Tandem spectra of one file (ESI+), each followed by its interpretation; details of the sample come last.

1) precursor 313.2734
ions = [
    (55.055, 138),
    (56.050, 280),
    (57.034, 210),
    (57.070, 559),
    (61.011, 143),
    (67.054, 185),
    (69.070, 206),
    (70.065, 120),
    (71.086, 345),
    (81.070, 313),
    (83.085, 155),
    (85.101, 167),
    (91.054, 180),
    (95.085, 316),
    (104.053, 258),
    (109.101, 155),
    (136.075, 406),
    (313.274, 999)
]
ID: By mass alone: 109.101 C8H13+, 95.085 C7H11+, 91.054 C7H7+, 85.101 C6H13+, 83.085 C6H11+, 81.070 C6H9+, 71.086 C5H11+, 70.065 C4H8N+, 69.070 C5H9+, 67.054 C5H7+, 57.070 C4H9+, 57.034 C3H5O+, 56.050 C3H6N+, 55.055 C4H7+. Elutes at 1.3 min.

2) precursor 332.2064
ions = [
    (57.070, 87, "C4H9+"),
    (70.065, 139, "C4H8N+"),
    (72.081, 528, "C4H10N+"),
    (84.044, 259, "C4H6NO+"),
    (84.081, 152, "C5H10N+"),
    (86.096, 999, "C5H12N+"),
    (102.055, 152, "C4H8NO2+"),
    (129.102, 95),
    (132.102, 117, "C6H14NO2+"),
    (162.076, 98, "C6H12NO4+"),
    (173.092, 82),
    (185.165, 173),
    (187.108, 113),
    (201.087, 111),
    (213.160, 122),
    (215.102, 75),
    (243.133, 75),
    (314.276, 96)
]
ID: Tentative composition C16H30NO6+. Confidence 0.71. Elutes at 1.2 min.

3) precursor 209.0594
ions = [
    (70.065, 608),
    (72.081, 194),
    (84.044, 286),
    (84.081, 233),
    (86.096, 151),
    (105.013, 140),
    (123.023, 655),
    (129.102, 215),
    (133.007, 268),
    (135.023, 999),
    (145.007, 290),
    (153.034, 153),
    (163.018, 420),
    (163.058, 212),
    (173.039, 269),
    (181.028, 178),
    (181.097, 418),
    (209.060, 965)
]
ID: Precursor loses C2H4 to 181.028, 2 H2O to 173.039, C2H6O to 163.018, SO3 to 129.102. By mass alone: 129.102 C6H13N2O+, 86.096 C5H12N+, 84.081 C5H10N+, 84.044 C4H6NO+, 72.081 C4H10N+, 70.065 C4H8N+. Elutes at 1.2 min.

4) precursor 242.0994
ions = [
    (69.070, 32, "C5H9+"),
    (70.065, 42, "C4H8N+"),
    (72.080, 45, "C4H10N+"),
    (81.070, 16, "C6H9+"),
    (83.060, 175),
    (84.044, 62, "C4H6NO+"),
    (84.081, 50, "C5H10N+"),
    (86.096, 123, "C5H12N+"),
    (95.085, 16, "C7H11+"),
    (110.071, 27),
    (111.044, 16, "C6H7O2+"),
    (112.037, 44, "C3H7NNaO2+"),
    (129.102, 50),
    (141.985, 36),
    (153.052, 49, "C6H10NaO3+ (loss of C3H7NO2)"),
    (197.128, 50),
    (224.088, 62),
    (242.099, 999, "C9H17NNaO5+ precursor")
]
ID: Composition C9H17NNaO5+; not identified further. Confidence 0.99. Elutes at 1.2 min.

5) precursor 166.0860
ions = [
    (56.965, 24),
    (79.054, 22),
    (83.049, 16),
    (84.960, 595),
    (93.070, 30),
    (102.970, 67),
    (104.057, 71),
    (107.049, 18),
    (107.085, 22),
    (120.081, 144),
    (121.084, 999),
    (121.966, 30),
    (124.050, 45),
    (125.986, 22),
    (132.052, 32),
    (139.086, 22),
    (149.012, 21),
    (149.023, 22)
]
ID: Tentative composition C9H12NO2+. Much of the strong signal is not assigned to this ion. Elutes at 1.3 min.

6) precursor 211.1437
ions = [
    (55.055, 73, "C4H7+"),
    (67.054, 98, "C5H7+"),
    (70.065, 666, "C4H8N+"),
    (72.081, 145, "C4H10N+"),
    (81.033, 70, "C5H5O+"),
    (81.070, 123, "C6H9+"),
    (84.044, 63, "C4H6NO+"),
    (86.096, 333, "C5H12N+"),
    (91.054, 83, "C7H7+"),
    (95.085, 122, "C7H11+"),
    (98.060, 173, "C5H8NO+"),
    (114.091, 70, "C6H12NO+ (loss of C5H7NO)"),
    (120.081, 325, "C8H10N+ (loss of C3H9NO2)"),
    (137.046, 85),
    (138.127, 102, "C9H16N+ (loss of C2H3NO2)"),
    (183.149, 109, "C10H19N2O+ (loss of CO)"),
    (193.973, 168),
    (211.144, 999, "C11H19N2O2+ precursor")
]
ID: C11H19N2O2+; most likely C11H18N2O2 as [M+H]+. No structure assigned. Class: Carboxylic acids and derivatives. Confidence 0.86. Elutes at 1.3 min.
Structure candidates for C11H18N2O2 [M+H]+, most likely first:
  Cyclo(proline-leucine), CC(C)CC1NC(=O)C2CCCN2C1=O 0.48
  something else 0.52

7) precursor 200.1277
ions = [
    (55.935, 181),
    (70.065, 253, "C4H8N+"),
    (84.044, 276, "C4H6NO+"),
    (84.081, 306, "C5H10N+"),
    (86.096, 249, "C5H12N+"),
    (103.054, 469, "C8H7+ (loss of C2H11NO3)"),
    (128.950, 310),
    (135.945, 178),
    (154.066, 175),
    (154.086, 260, "C8H12NO2+ (loss of C2H6O)"),
    (154.123, 198, "C9H16NO+ (loss of CH2O2)"),
    (154.159, 329),
    (157.064, 193),
    (172.076, 319),
    (176.981, 719),
    (182.060, 337),
    (182.117, 236, "C10H16NO2+ (loss of H2O)"),
    (200.128, 999, "C10H18NO3+ precursor")
]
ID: Tentative composition C10H18NO3+. Confidence 0.53. Elutes at 1.2 min.

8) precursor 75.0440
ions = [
    (56.965, 143),
    (57.034, 999, "C3H5O+ (loss of H2O)"),
    (58.029, 22),
    (58.037, 17),
    (75.044, 113, "C3H7O2+ precursor")
]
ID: C3H7O2+; most likely C3H6O2 as [M+H]+. No structure assigned. Confidence 0.98. Elutes at 1.2 min.
Structure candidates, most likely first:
  propionate, CCC(=O)O as [M+H]+ 0.21
  Reuterin, O=CCCO as [M+H]+ 0.13
  Hydroxyacetone, CC(=O)CO as [M+H]+ 0.11
  Glycerol, OCC(O)CO as [M+H-H2O]+ 0.05
  something else 0.50

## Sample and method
Organism or sample type: Mus musculus
Instrument: Q Exactive
Preparation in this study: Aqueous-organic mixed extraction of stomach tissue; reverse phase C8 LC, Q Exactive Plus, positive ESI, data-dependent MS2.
Run details: method: C8 reverse phase, positive ESI, Q Exactive Plus, ddMS2; material: stomach tissue; time: 89 days; health: Chagas disease (infected); stomach position: right
Project: Mice GIMap Stomach Positive
MassIVE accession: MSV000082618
